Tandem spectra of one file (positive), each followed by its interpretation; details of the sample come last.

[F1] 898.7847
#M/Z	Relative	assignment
601.5177	9999	C39H69O4+
599.5020	5917	C39H67O4+
577.5179	1442	C37H69O4+
265.2516	1645	C18H33O+
263.2364	1966	C18H31O+
149.1323	1593	C11H17+
135.1166	2502	C10H15+
133.1008	1282	C10H13+
123.1167	2390	C9H15+
121.1011	3051	C9H13+
109.1010	4311	C8H13+
107.0854	1550	C8H11+
97.1011	2053	C7H13+
95.0854	6962	C7H11+
93.0700	1869	C7H9+
85.1011	1561	C6H13+
83.0854	3613	C6H11+
81.0699	5859	C6H9+
71.0856	1366	C5H11+
69.0699	2330	C5H9+
67.0544	3569	C5H7+
57.0702	1949	C4H9+
Best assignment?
Ion formula probably C57H104NO6+. Retention 25.0 min. Collision energy 27.5.

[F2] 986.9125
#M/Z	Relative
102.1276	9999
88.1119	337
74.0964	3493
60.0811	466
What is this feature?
Ion formula probably C63H120NO6+. Confidence 0.72. Retention 25.0 min. Collision energy 27.5.

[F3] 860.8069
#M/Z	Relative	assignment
603.5338	7206	C39H71O4+
587.5388	1575	C39H71O3+
577.5175	3759	C37H69O4+
563.5397	2361	C37H71O3+
265.2511	2514
135.1167	1946	C10H15+
123.1168	2169	C9H15+
121.1011	2744	C9H13+
111.1167	2573	C8H15+
109.1010	3737	C8H13+
99.1166	1422	C7H15+
97.1011	5322	C7H13+
95.0854	5322	C7H11+
85.1012	8681	C6H13+
83.0855	5048	C6H11+
81.0698	4211	C6H9+
71.0856	9999	C5H11+
69.0700	4150	C5H9+
67.0544	2267	C5H7+
57.0702	8866	C4H9+
57.0339	4428	C3H5O+
55.0547	1482	C4H7+
What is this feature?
Likely formula C55H102O5 ([M+NH4]+, ion C55H106NO5+). Confidence 0.79. Retention 25.0 min. Collision energy 27.5.

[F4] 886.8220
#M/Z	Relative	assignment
627.5330	852
603.5327	3271	C39H71O4+
601.5126	1074
589.5543	901	C39H73O3+
537.5233	1926	C35H69O3+
265.2518	1086	C18H33O+
135.1167	1333	C10H15+
123.1164	841	C9H15+
121.1008	1246	C9H13+
111.1168	1750	C8H15+
109.1011	1709	C8H13+
99.1167	2008	C7H15+
97.1011	2917	C7H13+
95.0855	2849	C7H11+
85.1011	7919	C6H13+
83.0854	3293	C6H11+
81.0698	2729	C6H9+
71.0856	9999	C5H11+
69.0700	2046	C5H9+
67.0544	1399	C5H7+
57.0702	8739	C4H9+
57.0338	4836	C3H5O+
What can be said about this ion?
Likely formula C57H104O5 ([M+NH4]+, ion C57H108NO5+). Confidence 0.82. Retention 25.0 min. Collision energy 27.5.

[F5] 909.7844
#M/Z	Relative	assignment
909.7859	9999	C57H106NaO6+ (precursor)
627.5319	4001
625.5153	3127	C39H70NaO4+
608.5582	853
607.5610	1044	C37H76NaO4+
606.5479	1003
605.5459	3515	C37H74NaO4+
603.5328	1982
265.2523	1100	C18H33O+
111.1166	813	C8H15+
109.1011	1623	C8H13+
102.1276	1551
97.1011	1428	C7H13+
95.0854	1783	C7H11+
85.1011	2251	C6H13+
83.0854	1544	C6H11+
81.0699	1570	C6H9+
74.0964	3430
71.0856	2424	C5H11+
69.0700	1206	C5H9+
67.0543	829	C5H7+
57.0702	2253	C4H9+
Best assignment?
Likely formula C57H106O6 ([M+Na]+, ion C57H106NaO6+). Likely class: Glycerolipids. Confidence 0.85. Retention 25.0 min. Collision energy 27.5.

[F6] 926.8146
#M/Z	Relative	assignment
629.5505	3791	C41H73O4+
627.5331	6645	C39H72NaO4+
605.5468	4597	C37H74NaO4+
603.5338	4201
339.2883	2956	C21H39O3+
203.1787	3794	C15H23+
135.1169	3994	C10H15+
133.1010	3210	C10H13+
123.1166	3842	C9H15+
121.1010	5908	C9H13+
119.0854	2920	C9H11+
109.1010	5336	C8H13+
107.0854	3474	C8H11+
97.1010	4816	C7H13+
95.0854	9999	C7H11+
93.0698	2844	C7H9+
83.0855	4885	C6H11+
81.0699	7748	C6H9+
71.0856	3769	C5H11+
69.0700	3918	C5H9+
67.0544	5580	C5H7+
57.0703	3928	C4H9+
Best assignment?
Ion formula probably C57H109NNaO6+. This ion alone may not settle the call. Confidence 0.90. Retention 25.0 min. Collision energy 27.5.

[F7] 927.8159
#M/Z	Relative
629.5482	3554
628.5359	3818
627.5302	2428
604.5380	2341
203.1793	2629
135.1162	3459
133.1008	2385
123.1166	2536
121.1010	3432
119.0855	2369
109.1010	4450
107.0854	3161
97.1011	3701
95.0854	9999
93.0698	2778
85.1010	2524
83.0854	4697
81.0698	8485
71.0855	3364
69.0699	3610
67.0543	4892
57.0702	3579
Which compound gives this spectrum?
Ion formula probably C59H108NO6+. Retention 25.0 min. Collision energy 27.5.

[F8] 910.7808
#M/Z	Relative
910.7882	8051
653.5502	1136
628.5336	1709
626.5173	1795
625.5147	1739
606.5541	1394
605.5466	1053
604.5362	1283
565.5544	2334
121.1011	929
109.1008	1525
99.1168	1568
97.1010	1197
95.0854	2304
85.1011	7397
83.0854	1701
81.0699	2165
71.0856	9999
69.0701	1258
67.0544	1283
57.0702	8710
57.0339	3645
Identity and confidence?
Fragments with one fitting formula: 121.1011 C9H13+, 109.1008 C8H13+, 99.1168 C7H15+, 97.1010 C7H13+, 95.0854 C7H11+, 85.1011 C6H13+, 83.0854 C6H11+, 81.0699 C6H9+, 71.0856 C5H11+, 69.0701 C5H9+, 67.0544 C5H7+, 57.0702 C4H9+, 57.0339 C3H5O+. The spectrum may be mixed. Retention 25.0 min. Collision energy 27.5.

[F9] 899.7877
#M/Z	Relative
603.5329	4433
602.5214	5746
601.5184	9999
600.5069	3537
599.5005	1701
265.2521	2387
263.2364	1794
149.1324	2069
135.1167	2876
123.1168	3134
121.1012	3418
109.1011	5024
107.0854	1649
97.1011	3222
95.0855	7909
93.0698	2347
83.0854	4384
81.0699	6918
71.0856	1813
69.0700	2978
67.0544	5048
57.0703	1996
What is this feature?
Ion formula probably C57H104NO6+. The spectrum may be mixed. Retention 25.1 min. Collision energy 27.5.

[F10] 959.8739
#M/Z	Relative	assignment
660.5942	764
659.5921	732	C38H79N2O6+
632.5677	648
631.5586	654	C36H75N2O6+
135.1165	752	C10H15+
123.1167	728	C9H15+
121.1011	929	C9H13+
109.1010	1238	C8H13+
103.1308	665
102.1276	9999	C6H16N+
97.1012	932	C7H13+
96.0888	647
95.0855	2206	C7H11+
88.1121	558	C5H14N+
85.1010	544	C6H13+
83.0854	1172	C6H11+
81.0698	1720	C6H9+
74.0964	3083	C4H12N+
71.0856	798	C5H11+
69.0700	987	C5H9+
67.0544	1123	C5H7+
57.0702	1046	C4H9+
Best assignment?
Ion formula probably C60H115N2O6+. This ion alone may not settle the call. Confidence 0.70. Retention 25.1 min. Collision energy 27.5.

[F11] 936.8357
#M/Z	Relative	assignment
651.5329	327
121.1011	362
103.1307	388
102.1276	9999
97.1011	389
95.0853	437	C7H11+
85.1011	1229	C6H13+
83.0854	377
81.0699	377
74.0964	2027
71.0856	1725	C5H11+
69.0698	312
60.0810	415
57.0702	1578	C4H9+
57.0339	732	C3H5O+
Which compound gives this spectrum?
Ion formula probably C61H110NO5+. Confidence 0.74. The spectrum may be mixed. Retention 25.1 min. Collision energy 27.5.

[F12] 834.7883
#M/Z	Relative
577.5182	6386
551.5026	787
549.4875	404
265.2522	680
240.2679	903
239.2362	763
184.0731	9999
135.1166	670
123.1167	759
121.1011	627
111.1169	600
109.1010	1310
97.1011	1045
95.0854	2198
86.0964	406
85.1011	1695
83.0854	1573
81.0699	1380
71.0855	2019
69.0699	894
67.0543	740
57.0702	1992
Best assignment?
Fragments with one fitting formula: 135.1166 C10H15+, 123.1167 C9H15+, 121.1011 C9H13+, 111.1169 C8H15+, 109.1010 C8H13+, 97.1011 C7H13+, 95.0854 C7H11+, 85.1011 C6H13+, 83.0854 C6H11+, 81.0699 C6H9+, 71.0855 C5H11+, 69.0699 C5H9+, 67.0543 C5H7+, 57.0702 C4H9+. Retention 25.1 min. Collision energy 27.5.

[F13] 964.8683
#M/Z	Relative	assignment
103.1309	1809
102.1276	9999	C6H16N+
97.1013	308
88.1120	325
85.1011	1009	C6H13+
71.0856	1175	C5H11+
69.0700	310
60.0811	402	C3H10N+
57.0702	1223	C4H9+
57.0338	474	C3H5O+
Annotation?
Ion formula probably C63H114NO5+. This ion alone may not settle the call. Confidence 0.88. The spectrum may be mixed. Retention 25.1 min. Collision energy 27.5.

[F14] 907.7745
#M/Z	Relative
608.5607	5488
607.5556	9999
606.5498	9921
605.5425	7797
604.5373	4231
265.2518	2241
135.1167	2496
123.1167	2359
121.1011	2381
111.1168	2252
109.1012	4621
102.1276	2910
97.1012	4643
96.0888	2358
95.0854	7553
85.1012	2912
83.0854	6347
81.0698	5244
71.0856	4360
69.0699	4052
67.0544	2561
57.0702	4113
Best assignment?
Fragments with one fitting formula: 135.1167 C10H15+, 123.1167 C9H15+, 121.1011 C9H13+, 111.1168 C8H15+, 109.1012 C8H13+, 102.1276 C6H16N+, 97.1012 C7H13+, 95.0854 C7H11+, 85.1012 C6H13+, 83.0854 C6H11+, 81.0698 C6H9+, 71.0856 C5H11+, 69.0699 C5H9+, 67.0544 C5H7+, 57.0702 C4H9+. The spectrum may be mixed. Retention 25.1 min. Collision energy 27.5.

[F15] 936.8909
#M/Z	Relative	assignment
651.5354	506
591.5692	325
121.1011	312
109.1011	342
103.1309	597
102.1277	9999
97.1013	395
95.0854	572	C7H11+
88.1121	353
85.1011	1293	C6H13+
83.0855	462	C6H11+
81.0699	579	C6H9+
74.0964	1504
71.0856	1620	C5H11+
69.0700	448	C5H9+
67.0544	386
60.0810	359
57.0702	1416	C4H9+
57.0338	726	C3H5O+
Annotation?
Ion formula probably C59H118NO6+. Confidence 0.52. The spectrum may be mixed. Retention 25.1 min. Collision energy 27.5.

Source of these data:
Acquired on: Thermo Q Exactive Orbitrap
Sample metadata: run type: pooled QC; method: positive mode; genotype: WT; chromatography: Reversed phase; Imtakt Cadenza CD-C18 (150 x 2.1mm, 3um); sample source: Heart
Data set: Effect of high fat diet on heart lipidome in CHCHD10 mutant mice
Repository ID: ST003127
